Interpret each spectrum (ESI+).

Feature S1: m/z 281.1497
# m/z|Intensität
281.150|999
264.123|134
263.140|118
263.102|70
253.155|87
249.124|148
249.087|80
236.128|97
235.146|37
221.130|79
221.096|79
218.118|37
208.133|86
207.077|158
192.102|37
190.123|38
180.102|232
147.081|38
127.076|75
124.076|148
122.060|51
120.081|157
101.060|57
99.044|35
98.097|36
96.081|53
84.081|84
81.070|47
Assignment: Likely formula C14H20N2O4 ([M+H]+, ion C14H21N2O4+). Class: Carboxylic acids and derivatives. Estimated probability 0.84. tR 217 s.
Fragment ions: 281.150 = C14H21N2O4+ (precursor) | 264.123 = C14H18NO4+ | 253.155 = C13H21N2O3+ | 249.124 = C13H17N2O3+ | 236.128 = C13H18NO3+ | 221.130 = C12H17N2O2+ | 218.118 = C13H16NO2+ | 208.133 = C12H18NO2+ | 207.077 = C10H11N2O3+ | 192.102 = C11H14NO2+ | 190.123 = C12H16NO+ | 180.102 = C10H14NO2+ | 147.081 = C10H11O+ | 127.076 = C7H11O2+ | 124.076 = C7H10NO+ | 122.060 = C7H8NO+ | 120.081 = C8H10N+ | 101.060 = C5H9O2+ | 99.044 = C5H7O2+ | 98.097 = C6H12N+ | 96.081 = C6H10N+ | 84.081 = C5H10N+ | 81.070 = C6H9+

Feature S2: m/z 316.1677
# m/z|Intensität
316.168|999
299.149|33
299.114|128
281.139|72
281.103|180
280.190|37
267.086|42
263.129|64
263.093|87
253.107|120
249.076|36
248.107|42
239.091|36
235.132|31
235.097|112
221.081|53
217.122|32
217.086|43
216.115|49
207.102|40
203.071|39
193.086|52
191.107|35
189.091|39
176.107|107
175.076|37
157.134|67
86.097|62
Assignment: Reads as calcium adduct ion (CaC13H28N2O4+). Estimated probability 0.63. tR 231 s.

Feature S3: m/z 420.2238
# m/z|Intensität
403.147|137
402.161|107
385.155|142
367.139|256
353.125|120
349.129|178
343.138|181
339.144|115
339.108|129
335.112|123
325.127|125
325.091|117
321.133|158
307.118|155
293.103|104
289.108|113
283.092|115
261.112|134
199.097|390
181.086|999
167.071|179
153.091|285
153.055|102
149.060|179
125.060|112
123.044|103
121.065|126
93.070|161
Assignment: Best ion formula, uncertain: C19H34NO9+. This spectrum alone may not be enough to confirm it. Estimated probability 0.55. tR 252 s.
Fragment ions: 343.138 = C16H23O8+ | 339.144 = C17H23O7+ | 321.133 = C17H21O6+ | 307.118 = C16H19O6+ | 289.108 = C16H17O5+ | 199.097 = C10H15O4+ | 181.086 = C10H13O3+ | 167.071 = C9H11O3+ | 153.091 = C9H13O2+ | 153.055 = C8H9O3+ | 149.060 = C9H9O2+ | 125.060 = C7H9O2+ | 123.044 = C7H7O2+ | 121.065 = C8H9O+ | 93.070 = C7H9+

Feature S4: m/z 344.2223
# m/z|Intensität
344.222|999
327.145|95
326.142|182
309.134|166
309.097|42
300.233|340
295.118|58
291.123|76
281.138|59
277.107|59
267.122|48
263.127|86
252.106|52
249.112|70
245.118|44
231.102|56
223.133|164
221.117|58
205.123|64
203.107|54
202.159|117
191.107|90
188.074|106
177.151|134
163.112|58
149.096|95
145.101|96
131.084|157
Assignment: Best ion formula, uncertain: C21H30NO3+. Estimated probability 0.66. tR 298 s.
Fragment ions: 344.222 = C21H30NO3+ (precursor) | 300.233 = C20H30NO+ | 245.118 = C15H17O3+ | 231.102 = C14H15O3+ | 223.133 = C13H19O3+ | 221.117 = C13H17O3+ | 205.123 = C13H17O2+ | 203.107 = C13H15O2+ | 202.159 = C14H20N+ | 191.107 = C12H15O2+ | 177.151 = C12H19N+• | 163.112 = C11H15O+ | 149.096 = C10H13O+ | 145.101 = C11H13+

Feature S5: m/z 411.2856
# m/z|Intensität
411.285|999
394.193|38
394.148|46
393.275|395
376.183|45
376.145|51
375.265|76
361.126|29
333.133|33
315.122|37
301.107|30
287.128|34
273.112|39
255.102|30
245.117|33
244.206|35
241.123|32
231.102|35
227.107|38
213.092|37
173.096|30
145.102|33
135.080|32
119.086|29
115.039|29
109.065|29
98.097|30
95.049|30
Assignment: Best ion formula, uncertain: C22H39N2O5+. Estimated probability 0.52. tR 373 s.
Fragment ions: 411.285 = C22H39N2O5+ (precursor) | 393.275 = C22H37N2O4+ | 375.265 = C22H35N2O3+ | 244.206 = C17H26N+ | 213.092 = C14H13O2+ | 173.096 = C12H13O+ | 145.102 = C11H13+ | 135.080 = C9H11O+ | 119.086 = C9H11+ | 115.039 = C5H7O3+ | 109.065 = C7H9O+ | 98.097 = C6H12N+ | 95.049 = C6H7O+

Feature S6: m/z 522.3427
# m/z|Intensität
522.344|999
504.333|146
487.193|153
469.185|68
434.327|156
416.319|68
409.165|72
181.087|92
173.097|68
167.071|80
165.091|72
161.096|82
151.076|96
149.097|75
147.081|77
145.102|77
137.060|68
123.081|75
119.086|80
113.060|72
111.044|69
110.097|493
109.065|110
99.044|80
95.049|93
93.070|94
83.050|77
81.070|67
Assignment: Best ion formula, uncertain: C29H48NO7+. Estimated probability 0.84. tR 392 s.
Fragment ions: 522.344 = C29H48NO7+ (precursor) | 504.333 = C29H46NO6+ | 434.327 = C26H44NO4+ | 181.087 = C10H13O3+ | 173.097 = C12H13O+ | 167.071 = C9H11O3+ | 165.091 = C10H13O2+ | 161.096 = C11H13O+ | 151.076 = C9H11O2+ | 149.097 = C10H13O+ | 147.081 = C10H11O+ | 145.102 = C11H13+ | 137.060 = C8H9O2+ | 123.081 = C8H11O+ | 119.086 = C9H11+ | 113.060 = C6H9O2+ | 111.044 = C6H7O2+ | 110.097 = C7H12N+ | 109.065 = C7H9O+ | 99.044 = C5H7O2+ | 95.049 = C6H7O+ | 93.070 = C7H9+ | 83.050 = C5H7O+ | 81.070 = C6H9+

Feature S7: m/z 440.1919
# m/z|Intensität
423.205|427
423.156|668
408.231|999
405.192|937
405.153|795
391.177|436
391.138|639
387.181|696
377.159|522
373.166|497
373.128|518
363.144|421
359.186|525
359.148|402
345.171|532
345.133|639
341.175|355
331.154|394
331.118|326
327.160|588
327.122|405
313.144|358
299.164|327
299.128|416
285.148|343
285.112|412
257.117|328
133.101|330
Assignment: Likely formula C21H26O9 ([M+NH4]+, ion C21H30NO9+). Estimated probability 0.95. tR 407 s.
Fragment ions: 391.138 = C20H23O8+ | 377.159 = C20H25O7+ | 373.128 = C20H21O7+ | 363.144 = C19H23O7+ | 359.148 = C20H23O6+ | 345.171 = C20H25O5+ | 345.133 = C19H21O6+ | 331.154 = C19H23O5+ | 331.118 = C18H19O6+ | 327.160 = C20H23O4+ | 327.122 = C19H19O5+ | 313.144 = C19H21O4+ | 299.164 = C19H23O3+ | 299.128 = C18H19O4+ | 285.148 = C18H21O3+ | 257.117 = C16H17O3+ | 133.101 = C10H13+

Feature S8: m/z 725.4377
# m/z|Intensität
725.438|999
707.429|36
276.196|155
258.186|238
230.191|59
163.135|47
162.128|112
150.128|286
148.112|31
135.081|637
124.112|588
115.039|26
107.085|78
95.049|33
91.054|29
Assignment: Tentative formulas, best first: C41H61N2O9+ 0.56. The first would be C41H60N2O9 as [M+H]+. If C41H61N2O9+: peaks explained: 707.429 C41H59N2O8+, 276.196 C17H26NO2+, 258.186 C17H24NO+, 230.191 C16H24N+, 162.128 C11H16N+, 150.128 C10H16N+, 148.112 C10H14N+, 135.081 C9H11O+, 124.112 C8H14N+, 115.039 C5H7O3+, 107.085 C8H11+, 95.049 C6H7O+, 91.054 C7H7+. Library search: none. tR 458 s.

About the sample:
Source given for the study: Ocean Environmental Samples
Mass spectrometer: Q Exactive
Setting: ocean, CCE P2107 cruise
Method: Q Exactive
Dataset: 220420 CCEP2107JA EnvMetabOrbi
